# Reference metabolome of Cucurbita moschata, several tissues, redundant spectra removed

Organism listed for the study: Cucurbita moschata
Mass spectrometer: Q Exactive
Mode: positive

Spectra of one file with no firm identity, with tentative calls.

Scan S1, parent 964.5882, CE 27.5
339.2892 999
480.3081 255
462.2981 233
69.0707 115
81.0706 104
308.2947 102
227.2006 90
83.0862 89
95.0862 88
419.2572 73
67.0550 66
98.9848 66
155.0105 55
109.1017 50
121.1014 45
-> By mass alone: 95.0862 C7H11+, 83.0862 C6H11+, 81.0706 C6H9+.

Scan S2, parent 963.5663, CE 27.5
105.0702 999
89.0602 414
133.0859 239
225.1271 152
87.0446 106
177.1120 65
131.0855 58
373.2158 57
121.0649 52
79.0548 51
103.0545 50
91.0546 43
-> By mass alone: 133.0859 C6H13O3+, 131.0855 C10H11+, 121.0649 C8H9O+, 105.0702 C8H9+, 89.0602 C4H9O2+, 87.0446 C4H7O2+, 79.0548 C6H7+. Possible markers: 133.0859 (polyethylene glycol unit), 89.0602 (polyethylene glycol unit).

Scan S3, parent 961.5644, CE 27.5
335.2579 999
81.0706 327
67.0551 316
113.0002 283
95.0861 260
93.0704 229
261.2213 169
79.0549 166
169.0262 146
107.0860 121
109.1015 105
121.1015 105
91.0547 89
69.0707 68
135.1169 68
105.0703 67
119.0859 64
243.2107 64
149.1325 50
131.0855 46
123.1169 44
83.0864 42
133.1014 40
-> By mass alone: 135.1169 C10H15+, 121.1015 C9H13+, 119.0859 C9H11+, 109.1015 C8H13+, 107.0860 C8H11+, 105.0703 C8H9+, 95.0861 C7H11+, 93.0704 C7H9+, 91.0547 C7H7+, 81.0706 C6H9+, 79.0549 C6H7+.

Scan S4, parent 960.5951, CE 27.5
89.0602 999 C4H9O2+ (*CCOCCO)
133.0859 664 C6H13O3+ (*CCOCCOCCO)
87.0446 278 C4H7O2+
177.1121 226 C8H17O4+ (*CCOCCOCCOCCO)
131.0703 72 C6H11O3+
107.0706 59 C4H11O3+ (*OCCOCCO)
175.0965 48 C8H15O4+
73.0655 42 C4H9O+
-> [M+NH4]+ of C42H86O22, probably OCCOCCOCCOCCOCCOCCOCCOCCOCCOCCOCCOCCOCCOCCOCCOCCOCCOCCOCCOCCOCCO. Likely class: Organooxygen compounds.
Candidates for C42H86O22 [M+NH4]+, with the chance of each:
- 77% OCCOCCOCCOCCOCCOCCOCCOCCOCCOCCOCCOCCOCCOCCOCCOCCOCCOCCOCCOCCOCCO
- 23% none of these

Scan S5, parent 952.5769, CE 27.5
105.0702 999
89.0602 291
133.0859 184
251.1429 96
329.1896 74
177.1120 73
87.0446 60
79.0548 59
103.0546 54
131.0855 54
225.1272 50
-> By mass alone: 133.0859 C6H13O3+, 131.0855 C10H11+, 105.0702 C8H9+, 103.0546 C8H7+, 89.0602 C4H9O2+, 87.0446 C4H7O2+, 79.0548 C6H7+. Possible markers: 133.0859 (polyethylene glycol unit), 89.0602 (polyethylene glycol unit).

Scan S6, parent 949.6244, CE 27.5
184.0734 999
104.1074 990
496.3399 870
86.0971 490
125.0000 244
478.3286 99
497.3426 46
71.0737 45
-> By mass alone: 104.1074 C5H14NO+, 86.0971 C5H12N+. Possible markers: 104.1074 (choline).

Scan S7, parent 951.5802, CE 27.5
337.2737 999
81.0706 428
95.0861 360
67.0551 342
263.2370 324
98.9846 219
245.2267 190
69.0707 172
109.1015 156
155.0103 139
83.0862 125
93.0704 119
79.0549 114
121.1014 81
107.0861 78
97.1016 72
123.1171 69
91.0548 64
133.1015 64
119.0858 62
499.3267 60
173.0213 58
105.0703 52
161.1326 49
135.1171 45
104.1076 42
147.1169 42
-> By mass alone: 133.1015 C10H13+, 123.1171 C9H15+, 121.1014 C9H13+, 119.0858 C9H11+, 109.1015 C8H13+, 107.0861 C8H11+, 105.0703 C8H9+, 97.1016 C7H13+, 95.0861 C7H11+, 93.0704 C7H9+, 91.0548 C7H7+, 83.0862 C6H11+, 81.0706 C6H9+, 79.0549 C6H7+.

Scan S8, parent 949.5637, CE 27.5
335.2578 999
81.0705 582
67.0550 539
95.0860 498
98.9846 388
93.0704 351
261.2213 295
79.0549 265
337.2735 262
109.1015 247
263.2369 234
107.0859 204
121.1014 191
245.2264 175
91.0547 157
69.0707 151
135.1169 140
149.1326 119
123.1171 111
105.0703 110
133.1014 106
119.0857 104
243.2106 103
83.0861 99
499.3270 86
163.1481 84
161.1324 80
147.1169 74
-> By mass alone: 163.1481 C12H19+, 161.1324 C12H17+, 149.1326 C11H17+, 147.1169 C11H15+, 135.1169 C10H15+, 133.1014 C10H13+, 123.1171 C9H15+, 121.1014 C9H13+, 119.0857 C9H11+, 109.1015 C8H13+, 107.0859 C8H11+, 105.0703 C8H9+, 95.0860 C7H11+, 93.0704 C7H9+, 91.0547 C7H7+, 83.0861 C6H11+, 81.0705 C6H9+, 79.0549 C6H7+. Possible markers: 91.0547 (benzyl or tropylium).

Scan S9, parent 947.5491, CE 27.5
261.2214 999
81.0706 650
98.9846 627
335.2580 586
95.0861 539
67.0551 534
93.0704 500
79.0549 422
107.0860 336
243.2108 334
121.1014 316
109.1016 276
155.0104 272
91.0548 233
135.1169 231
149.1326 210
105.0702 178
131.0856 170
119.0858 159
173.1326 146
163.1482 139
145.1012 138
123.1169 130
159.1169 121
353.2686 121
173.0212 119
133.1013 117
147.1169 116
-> By mass alone: 173.1326 C13H17+, 163.1482 C12H19+, 159.1169 C12H15+, 149.1326 C11H17+, 147.1169 C11H15+, 145.1012 C11H13+, 135.1169 C10H15+, 133.1013 C10H13+, 131.0856 C10H11+, 123.1169 C9H15+, 121.1014 C9H13+, 119.0858 C9H11+, 109.1016 C8H13+, 107.0860 C8H11+, 105.0702 C8H9+, 95.0861 C7H11+, 93.0704 C7H9+, 91.0548 C7H7+, 81.0706 C6H9+, 79.0549 C6H7+. Possible markers: 91.0548 (benzyl or tropylium).

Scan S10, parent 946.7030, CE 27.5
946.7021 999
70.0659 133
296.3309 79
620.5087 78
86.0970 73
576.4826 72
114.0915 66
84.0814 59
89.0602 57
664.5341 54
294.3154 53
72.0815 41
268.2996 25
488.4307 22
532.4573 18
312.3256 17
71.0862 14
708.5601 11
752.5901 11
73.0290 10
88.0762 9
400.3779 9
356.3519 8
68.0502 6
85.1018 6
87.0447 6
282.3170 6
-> By mass alone: 114.0915 C6H12NO+, 89.0602 C4H9O2+, 88.0762 C4H10NO+, 86.0970 C5H12N+, 84.0814 C5H10N+, 73.0290 C3H5O2+, 72.0815 C4H10N+, 71.0862 C5H11+. Possible markers: 89.0602 (polyethylene glycol unit), 86.0970 (leucine or isoleucine immonium), 84.0814 (lysine or pipecolate immonium).

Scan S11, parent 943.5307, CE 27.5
337.2736 999 C21H37O3+
67.0551 221 C5H7+
81.0706 219 C6H9+
95.0861 189 C7H11+
69.0707 111 C5H9+
109.1015 70 C8H13+
83.0862 68 C6H11+
93.0704 64 C7H9+
79.0549 63 C6H7+
98.9847 60 H4O4P+
-> Ion formula probably C45H85O16P2+.
Candidates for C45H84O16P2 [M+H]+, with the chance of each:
- 19% CCCCCCCCC=CCCCCCCCC(=O)OCC(COP(=O)(O)OC1C(O)C(O)C(OP(=O)(O)O)C(O)C1O)OC(=O)CCCCCCCC=CCCCCCCCC
- 81% none of these

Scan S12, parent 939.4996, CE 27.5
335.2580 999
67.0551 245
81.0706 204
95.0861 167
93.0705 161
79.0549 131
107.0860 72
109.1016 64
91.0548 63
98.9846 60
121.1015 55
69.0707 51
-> By mass alone: 121.1015 C9H13+, 109.1016 C8H13+, 107.0860 C8H11+, 95.0861 C7H11+, 93.0705 C7H9+, 91.0548 C7H7+, 81.0706 C6H9+, 79.0549 C6H7+.

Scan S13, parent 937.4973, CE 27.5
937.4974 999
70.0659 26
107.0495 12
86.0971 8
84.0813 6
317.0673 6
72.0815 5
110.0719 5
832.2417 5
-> By mass alone: 110.0719 C5H8N3+, 107.0495 C7H7O+, 86.0971 C5H12N+, 84.0813 C5H10N+, 72.0815 C4H10N+. Possible markers: 110.0719 (histidine immonium), 86.0971 (leucine or isoleucine immonium), 84.0813 (lysine or pipecolate immonium).

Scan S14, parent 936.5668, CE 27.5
105.0702 999 C8H9+
89.0602 379 C4H9O2+
133.0859 284 C6H13O3+
225.1272 155 C16H17O+
177.1121 97 C8H17O4+
87.0446 90 C4H7O2+
373.2160 77
131.0855 62 C10H11+
121.0649 60 C8H9O+
79.0548 56 C6H7+
103.0546 53 C8H7+
147.0803 53 C10H11O+
91.0547 40 C7H7+
-> Ion formula probably C50H82NO15+.

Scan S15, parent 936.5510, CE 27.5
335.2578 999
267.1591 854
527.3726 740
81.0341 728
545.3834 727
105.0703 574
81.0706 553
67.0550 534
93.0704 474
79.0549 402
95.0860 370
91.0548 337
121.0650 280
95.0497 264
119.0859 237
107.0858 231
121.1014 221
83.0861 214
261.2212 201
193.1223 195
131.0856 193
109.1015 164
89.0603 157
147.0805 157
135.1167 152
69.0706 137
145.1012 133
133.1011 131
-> By mass alone: 147.0805 C10H11O+, 145.1012 C11H13+, 135.1167 C10H15+, 133.1011 C10H13+, 131.0856 C10H11+, 121.1014 C9H13+, 121.0650 C8H9O+, 119.0859 C9H11+, 109.1015 C8H13+, 107.0858 C8H11+, 105.0703 C8H9+, 95.0860 C7H11+, 95.0497 C6H7O+, 93.0704 C7H9+, 91.0548 C7H7+, 89.0603 C4H9O2+, 83.0861 C6H11+, 81.0706 C6H9+, 81.0341 C5H5O+, 79.0549 C6H7+. Possible markers: 91.0548 (benzyl or tropylium), 89.0603 (polyethylene glycol unit).

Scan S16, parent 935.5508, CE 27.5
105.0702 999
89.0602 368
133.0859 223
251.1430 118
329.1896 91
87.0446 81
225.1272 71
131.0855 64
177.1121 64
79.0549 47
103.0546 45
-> By mass alone: 133.0859 C6H13O3+, 131.0855 C10H11+, 105.0702 C8H9+, 89.0602 C4H9O2+, 87.0446 C4H7O2+. Possible markers: 133.0859 (polyethylene glycol unit), 89.0602 (polyethylene glycol unit).

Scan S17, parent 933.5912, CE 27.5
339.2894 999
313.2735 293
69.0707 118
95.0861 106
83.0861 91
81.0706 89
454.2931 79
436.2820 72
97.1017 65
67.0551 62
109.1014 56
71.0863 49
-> By mass alone: 109.1014 C8H13+, 97.1017 C7H13+, 95.0861 C7H11+, 83.0861 C6H11+, 81.0706 C6H9+.

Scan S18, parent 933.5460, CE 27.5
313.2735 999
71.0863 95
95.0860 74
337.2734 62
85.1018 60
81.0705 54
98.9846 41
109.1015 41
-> By mass alone: 95.0860 C7H11+, 85.1018 C6H13+, 81.0705 C6H9+.

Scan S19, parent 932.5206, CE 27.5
79.0548 999 C6H7+
475.3050 910
93.0703 904 C7H9+
91.0547 780 C7H7+
281.1744 779
555.3676 750
67.0550 730 C5H7+
81.0704 719 C6H9+
105.0702 624 C8H9+
95.0860 440 C7H11+
107.0858 437 C8H11+
119.0857 431 C9H11+
147.1167 400 C11H15+
275.2003 347
95.0496 277 C6H7O+
171.1167 263 C13H15+
461.2897 253 C27H41O6+
69.0706 247 C5H9+
133.1010 241 C10H13+
145.1011 234 C11H13+
129.0698 214 C10H9+
117.0700 209 C9H9+
207.1378 207 C13H19O2+
349.2374 207 C21H33O4+
97.0652 198 C6H9O+
81.0341 186 C5H5O+
131.0855 172 C10H11+
83.0861 167 C6H11+
-> Ion C46H78NO18+, likely [M+NH4]+ of C46H74O18; structure open.
